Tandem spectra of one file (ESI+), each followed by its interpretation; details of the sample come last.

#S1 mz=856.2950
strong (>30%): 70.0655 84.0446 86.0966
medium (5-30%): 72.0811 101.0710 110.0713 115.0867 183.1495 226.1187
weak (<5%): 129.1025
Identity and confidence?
Fragments with one fitting formula: 115.0867 C5H11N2O+, 110.0713 C5H8N3+, 101.0710 C4H9N2O+, 86.0966 C5H12N+, 84.0446 C4H6NO+, 72.0811 C4H10N+, 70.0655 C4H8N+. tR 4.1 min.

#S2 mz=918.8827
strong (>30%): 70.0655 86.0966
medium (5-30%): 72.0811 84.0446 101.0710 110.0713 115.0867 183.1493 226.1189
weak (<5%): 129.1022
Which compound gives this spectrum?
Fragments with one fitting formula: 115.0867 C5H11N2O+, 110.0713 C5H8N3+, 101.0710 C4H9N2O+, 86.0966 C5H12N+, 84.0446 C4H6NO+, 72.0811 C4H10N+, 70.0655 C4H8N+. tR 4.2 min.

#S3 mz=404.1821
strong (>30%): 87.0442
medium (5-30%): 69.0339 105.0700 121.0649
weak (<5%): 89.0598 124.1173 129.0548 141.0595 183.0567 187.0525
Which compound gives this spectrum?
Fragments with one fitting formula: 121.0649 C8H9O+, 105.0700 C8H9+, 87.0442 C4H7O2+, 69.0339 C4H5O+. tR 4.3 min.

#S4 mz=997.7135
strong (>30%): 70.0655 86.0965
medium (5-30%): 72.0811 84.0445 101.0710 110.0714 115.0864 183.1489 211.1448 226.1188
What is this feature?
Fragments with one fitting formula: 115.0864 C5H11N2O+, 110.0714 C5H8N3+, 101.0710 C4H9N2O+, 86.0965 C5H12N+, 84.0445 C4H6NO+, 72.0811 C4H10N+, 70.0655 C4H8N+. tR 4.5 min.

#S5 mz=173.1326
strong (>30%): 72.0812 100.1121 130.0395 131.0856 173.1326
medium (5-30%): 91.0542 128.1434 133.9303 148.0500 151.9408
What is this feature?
The ion is C13H17+. This scan alone may not settle the call. Much of the strong signal is not assigned to this ion. tR 6.7 min.

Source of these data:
Species: Homo sapiens
MS platform: Q Exactive
Study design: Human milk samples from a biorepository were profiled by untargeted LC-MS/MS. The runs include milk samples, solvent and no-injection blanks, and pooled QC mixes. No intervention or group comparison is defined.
Sample metadata: material: human milk
